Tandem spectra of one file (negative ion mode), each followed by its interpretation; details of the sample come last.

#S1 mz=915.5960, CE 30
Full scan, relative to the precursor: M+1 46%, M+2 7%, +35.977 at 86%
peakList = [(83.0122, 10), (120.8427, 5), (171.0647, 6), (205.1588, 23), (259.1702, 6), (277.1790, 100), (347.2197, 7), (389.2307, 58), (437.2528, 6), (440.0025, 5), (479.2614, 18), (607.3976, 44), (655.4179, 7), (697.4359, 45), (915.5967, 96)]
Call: [M-H]- of C56H84O10; best candidate, uncertain: CC(C)(C)c1cc(CCC(=O)OCC(CO)(COC(=O)CCc2cc(C(C)(C)C)c(O)c(C(C)(C)C)c2)COC(=O)CCc2cc(C(C)(C)C)c(O)c(C(C)(C)C)c2)cc(C(C)(C)C)c1O. Class: Benzene and substituted derivatives. Confidence 0.62. RT = 4.0 min.
Candidates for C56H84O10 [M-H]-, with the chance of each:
CC(C)(C)c1cc(CCC(=O)OCC(CO)(COC(=O)CCc2cc(C(C)(C)C)c(O)c(C(C)(C)C)c2)COC(=O)CCc2cc(C(C)(C)C)c(O)c(C(C)(C)C)c2)cc(C(C)(C)C)c1O: 0.62
something else: 0.38

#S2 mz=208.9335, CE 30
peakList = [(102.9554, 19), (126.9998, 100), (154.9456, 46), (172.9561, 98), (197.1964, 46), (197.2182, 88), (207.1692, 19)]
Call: Best ion formula, uncertain: C7H4Cl3O-. This scan alone may not settle the call. Much of the strong signal is not assigned to this ion. RT = 4.0 min

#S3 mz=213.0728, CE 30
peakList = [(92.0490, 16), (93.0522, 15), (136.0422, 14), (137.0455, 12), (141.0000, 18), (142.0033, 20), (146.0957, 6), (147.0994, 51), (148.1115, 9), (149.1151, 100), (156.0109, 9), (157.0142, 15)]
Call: Unassigned. The spectrum may be mixed. RT = 4.0 min

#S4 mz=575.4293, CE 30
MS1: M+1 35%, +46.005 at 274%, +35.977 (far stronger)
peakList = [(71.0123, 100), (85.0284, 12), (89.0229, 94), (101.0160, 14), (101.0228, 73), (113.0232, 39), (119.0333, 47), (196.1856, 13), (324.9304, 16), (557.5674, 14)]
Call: The ion is C35H59O6-. Much of the strong signal is not assigned to this ion. RT = 4.0 min

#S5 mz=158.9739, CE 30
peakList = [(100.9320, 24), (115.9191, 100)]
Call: Reads as inorganic or metal-containing ion. Confidence 0.80. RT = 4.0 min

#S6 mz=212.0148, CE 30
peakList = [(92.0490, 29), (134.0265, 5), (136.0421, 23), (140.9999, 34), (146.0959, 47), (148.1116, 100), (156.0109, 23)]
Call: Not annotated. The spectrum may be mixed. RT = 4.1 min

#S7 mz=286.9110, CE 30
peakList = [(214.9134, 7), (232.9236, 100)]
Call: Reads as inorganic or metal-containing ion. This scan alone may not settle the call. Confidence 0.78. RT = 4.1 min

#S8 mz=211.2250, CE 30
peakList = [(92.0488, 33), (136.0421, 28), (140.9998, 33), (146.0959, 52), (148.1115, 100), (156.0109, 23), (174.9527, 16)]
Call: Not annotated. The spectrum may be mixed. RT = 4.1 min

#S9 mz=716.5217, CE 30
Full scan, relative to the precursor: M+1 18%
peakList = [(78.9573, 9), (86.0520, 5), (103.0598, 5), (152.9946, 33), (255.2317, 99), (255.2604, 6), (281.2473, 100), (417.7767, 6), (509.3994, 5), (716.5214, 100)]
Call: Ion C39H75NO8P-, likely [M-H]- of C39H76NO8P; structure open. Class: Glycerophospholipids. Confidence 0.95. RT = 4.2 min.
Candidates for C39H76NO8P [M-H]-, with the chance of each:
LNAPE 16:0/N-18:1, CCCCCCCCC=CCCCCCCCC(=O)NCCOP(=O)(O)OCC(O)COC(=O)CCCCCCCCCCCCCCC: 0.24
CCCCCCC=CCCCCCCCCCC(=O)OCC(O)COP(=O)(O)OCCNC(=O)CCCCCCCCCCCCCCC: 0.03
something else: 0.73

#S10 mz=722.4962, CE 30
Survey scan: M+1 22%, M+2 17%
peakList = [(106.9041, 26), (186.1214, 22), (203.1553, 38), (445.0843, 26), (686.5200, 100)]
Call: Likely the lipid HexCer 32:1;O3 (C38H73NO9, [M+Cl]-). Another ion of the same compound would help confirm this. Confidence 0.81. RT = 4.2 min

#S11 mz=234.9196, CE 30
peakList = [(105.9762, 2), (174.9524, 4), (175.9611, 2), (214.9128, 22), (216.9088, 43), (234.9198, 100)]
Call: Reads as inorganic or metal-containing ion. This scan alone may not settle the call. Confidence 0.78. RT = 4.3 min

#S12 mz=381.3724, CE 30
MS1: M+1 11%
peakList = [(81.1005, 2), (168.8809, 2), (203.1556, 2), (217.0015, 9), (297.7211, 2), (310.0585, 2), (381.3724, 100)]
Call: Best ion formula, uncertain: C25H49O2-. RT = 4.4 min

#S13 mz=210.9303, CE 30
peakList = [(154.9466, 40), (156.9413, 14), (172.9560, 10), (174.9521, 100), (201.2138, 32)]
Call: Reads as inorganic or metal-containing ion. Confidence 0.65. RT = 4.4 min

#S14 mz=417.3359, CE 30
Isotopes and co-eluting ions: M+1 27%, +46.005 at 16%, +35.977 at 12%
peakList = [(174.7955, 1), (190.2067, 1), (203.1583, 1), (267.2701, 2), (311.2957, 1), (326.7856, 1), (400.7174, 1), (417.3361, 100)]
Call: Best ion formula, uncertain: C27H45O3-. RT = 4.4 min

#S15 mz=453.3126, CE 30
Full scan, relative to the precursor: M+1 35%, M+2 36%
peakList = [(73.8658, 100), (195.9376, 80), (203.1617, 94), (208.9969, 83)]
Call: Best ion formula, uncertain: C27H46ClO3-. Another ion of the same compound would help confirm this. Much of the strong signal is not assigned to this ion. RT = 4.4 min

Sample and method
Species: Homo sapiens
Acquired on: Thermo Q Exactive Plus Orbitrap
Study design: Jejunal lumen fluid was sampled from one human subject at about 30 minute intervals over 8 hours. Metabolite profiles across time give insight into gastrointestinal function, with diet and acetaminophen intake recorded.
Material: jejunum lumen supernatant
Time: time point 6
Method: CSH, negative mode
Run details: factor: Time point 6
Data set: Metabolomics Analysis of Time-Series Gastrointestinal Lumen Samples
